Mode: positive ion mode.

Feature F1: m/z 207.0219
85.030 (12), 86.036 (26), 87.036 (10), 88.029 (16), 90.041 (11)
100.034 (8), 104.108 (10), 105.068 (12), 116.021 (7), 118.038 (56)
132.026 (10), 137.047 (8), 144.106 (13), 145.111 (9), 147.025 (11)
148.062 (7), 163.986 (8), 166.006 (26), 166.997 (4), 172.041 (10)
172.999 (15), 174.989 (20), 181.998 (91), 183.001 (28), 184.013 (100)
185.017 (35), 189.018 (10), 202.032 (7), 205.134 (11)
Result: Formula: undetermined. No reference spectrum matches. Elutes at 0.3 min.

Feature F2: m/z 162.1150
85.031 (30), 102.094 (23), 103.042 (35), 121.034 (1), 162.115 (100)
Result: Mass differences fit C3H9N to 103.042, C2H4O2 to 102.094. Formula: undetermined. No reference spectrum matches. Elutes at 0.3 min.

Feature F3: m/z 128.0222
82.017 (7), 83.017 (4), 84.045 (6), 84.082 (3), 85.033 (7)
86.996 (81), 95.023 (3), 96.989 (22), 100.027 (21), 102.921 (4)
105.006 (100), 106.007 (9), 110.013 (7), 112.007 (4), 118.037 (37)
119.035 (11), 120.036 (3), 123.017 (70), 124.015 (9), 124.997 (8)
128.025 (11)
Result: Mass differences fit CO to 100.027. Formula: undetermined. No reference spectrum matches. Elutes at 0.3 min.

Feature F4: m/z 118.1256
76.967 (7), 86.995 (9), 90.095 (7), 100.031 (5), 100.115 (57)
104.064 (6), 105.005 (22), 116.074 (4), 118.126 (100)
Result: Mass differences fit H2O to 100.115, C2H4 to 90.095. Formula: undetermined. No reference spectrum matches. Elutes at 0.3 min.

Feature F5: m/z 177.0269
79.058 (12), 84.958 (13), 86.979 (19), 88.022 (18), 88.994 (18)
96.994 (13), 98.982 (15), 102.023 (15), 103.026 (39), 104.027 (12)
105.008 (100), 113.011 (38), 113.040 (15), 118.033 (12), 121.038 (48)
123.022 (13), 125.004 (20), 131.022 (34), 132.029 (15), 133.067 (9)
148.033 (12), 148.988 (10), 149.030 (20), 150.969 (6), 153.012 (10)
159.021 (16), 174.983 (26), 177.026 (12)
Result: Ion formula probably C6H6N2NaO3+. Elutes at 0.4 min.
Peaks: 177.026: C6H6N2NaO3+ (precursor); 131.022: C5H4N2NaO+ (loss of CH2O2); 121.038: C4H6N2NaO+ (loss of C2O2); 103.026: C4H4N2Na+ (loss of C2H2O3)

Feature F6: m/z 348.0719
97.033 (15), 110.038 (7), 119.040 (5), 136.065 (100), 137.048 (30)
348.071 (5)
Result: Likely adenosine 5'-monophosphate, Nc1ncnc2c1ncn2C1OC(COP(=O)(O)O)C(O)C1O or a close isomer (C10H14N5O7P, [M+H]+). Class: Purine nucleotides. Elutes at 0.4 min.
Chance of each structure for C10H14N5O7P [M+H]+: adenosine 5'-monophosphate, Nc1ncnc2c1ncn2C1OC(COP(=O)(O)O)C(O)C1O: 0.36; 2'-Adenylic acid, Nc1ncnc2c1ncn2C1OC(CO)C(O)C1OP(=O)(O)O: 0.11; N=c1ncn(C2OC(COP(=O)(O)O)C(O)C2O)c2nc[nH]c12: 0.05; 3'-AMP, Nc1ncnc2c1ncn2C1OC(CO)C(OP(=O)(O)O)C1O: 0.04; Alpha-adenosine monophosphate, Nc1ncnc2ncn(C3OC(COP(=O)(O)O)C(O)C3O)c12: 0.04; none of these: 0.40

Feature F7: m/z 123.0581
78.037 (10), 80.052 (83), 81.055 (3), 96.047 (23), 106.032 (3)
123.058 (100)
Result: Mass differences fit HCN to 96.047, HNCO to 80.052, CH3NO to 78.037. Formula: undetermined. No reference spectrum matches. Elutes at 0.4 min.

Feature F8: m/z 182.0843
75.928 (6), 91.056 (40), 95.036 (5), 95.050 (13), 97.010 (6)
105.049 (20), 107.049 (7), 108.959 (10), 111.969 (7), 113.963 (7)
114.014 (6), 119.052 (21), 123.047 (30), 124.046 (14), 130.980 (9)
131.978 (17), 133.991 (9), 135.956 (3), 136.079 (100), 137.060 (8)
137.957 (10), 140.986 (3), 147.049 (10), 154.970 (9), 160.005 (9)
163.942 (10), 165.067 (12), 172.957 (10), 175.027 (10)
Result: Ion formula probably C6H16NO3S+. Elutes at 0.5 min.
Peaks: 147.049: C6H11O2S+ (loss of H2O + NH3); 136.079: C5H14NOS+ (loss of CH2O2); 123.047: C4H11O2S+ (loss of C2H5NO); 119.052: C5H11OS+ (loss of CH5NO2); 97.010: C5H5S+ (loss of CH11NO3); 95.050: C6H7O+ (loss of H9NO2S); 91.056: C4H11S+ (loss of C2H5NO3)

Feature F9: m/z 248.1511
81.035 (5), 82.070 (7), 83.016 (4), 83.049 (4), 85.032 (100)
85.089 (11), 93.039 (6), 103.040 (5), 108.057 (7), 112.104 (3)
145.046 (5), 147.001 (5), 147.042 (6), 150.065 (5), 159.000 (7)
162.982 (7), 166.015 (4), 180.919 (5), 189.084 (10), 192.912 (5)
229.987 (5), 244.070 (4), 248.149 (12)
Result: The ion is C11H22NO5+. This scan alone may not settle the call. Much of the strong signal is not assigned to this ion. Elutes at 0.5 min.

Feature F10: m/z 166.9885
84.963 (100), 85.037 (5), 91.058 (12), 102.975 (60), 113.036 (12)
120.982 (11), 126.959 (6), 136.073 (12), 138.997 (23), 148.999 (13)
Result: Likely inorganic or metal-containing ion. Elutes at 0.6 min.

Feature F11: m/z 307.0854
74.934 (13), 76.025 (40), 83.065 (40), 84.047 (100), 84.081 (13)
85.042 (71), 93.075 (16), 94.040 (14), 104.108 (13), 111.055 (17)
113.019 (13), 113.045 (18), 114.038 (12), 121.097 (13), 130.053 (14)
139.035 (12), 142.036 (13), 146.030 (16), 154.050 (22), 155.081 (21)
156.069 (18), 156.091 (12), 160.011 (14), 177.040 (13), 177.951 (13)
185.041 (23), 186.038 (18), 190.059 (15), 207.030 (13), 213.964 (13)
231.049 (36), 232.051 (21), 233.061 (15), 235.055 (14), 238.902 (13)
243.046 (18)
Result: Fragments with one fitting formula: 121.097 C4H13N2O2+, 104.108 C5H14NO+, 84.081 C5H10N+. Formula: undetermined. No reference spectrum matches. Elutes at 0.6 min.

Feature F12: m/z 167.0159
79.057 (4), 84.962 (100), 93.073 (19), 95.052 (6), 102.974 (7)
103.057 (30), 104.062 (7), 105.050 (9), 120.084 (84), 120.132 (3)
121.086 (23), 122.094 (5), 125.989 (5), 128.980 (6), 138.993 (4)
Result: Likely inorganic or metal-containing ion. This scan alone may not settle the call. Elutes at 0.7 min.

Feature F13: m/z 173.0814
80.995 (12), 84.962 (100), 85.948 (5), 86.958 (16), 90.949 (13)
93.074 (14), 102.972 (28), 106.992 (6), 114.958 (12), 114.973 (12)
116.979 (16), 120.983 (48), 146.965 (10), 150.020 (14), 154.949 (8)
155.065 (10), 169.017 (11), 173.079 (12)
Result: Ion formula probably C8H13O4+. This scan alone may not settle the call. Much of the strong signal is not assigned to this ion. Elutes at 0.8 min.

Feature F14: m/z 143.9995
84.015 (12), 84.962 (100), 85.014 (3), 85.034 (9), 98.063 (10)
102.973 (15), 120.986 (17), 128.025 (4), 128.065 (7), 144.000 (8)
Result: Likely inorganic or metal-containing ion. Elutes at 0.8 min.

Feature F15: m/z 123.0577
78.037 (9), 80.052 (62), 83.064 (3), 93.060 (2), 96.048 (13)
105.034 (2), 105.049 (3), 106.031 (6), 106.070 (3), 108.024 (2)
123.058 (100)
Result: Mass differences fit HCN to 96.048, HNCO to 80.052, CH3NO to 78.037. Formula: undetermined. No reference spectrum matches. Elutes at 0.9 min.

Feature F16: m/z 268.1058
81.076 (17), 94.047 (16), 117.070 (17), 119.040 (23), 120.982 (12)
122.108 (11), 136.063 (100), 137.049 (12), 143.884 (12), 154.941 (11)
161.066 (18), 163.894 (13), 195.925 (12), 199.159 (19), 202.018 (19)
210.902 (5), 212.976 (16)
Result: [M+H]+ of C10H13N5O4; a weak lead is Adenosine, Nc1ncnc2c1ncn2C1OC(CO)C(O)C1O or something close to it. Elutes at 0.9 min.

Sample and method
Organism: Mus musculus
MS platform: maXis
Health: uninfected control
Material: heart tissue
Dataset: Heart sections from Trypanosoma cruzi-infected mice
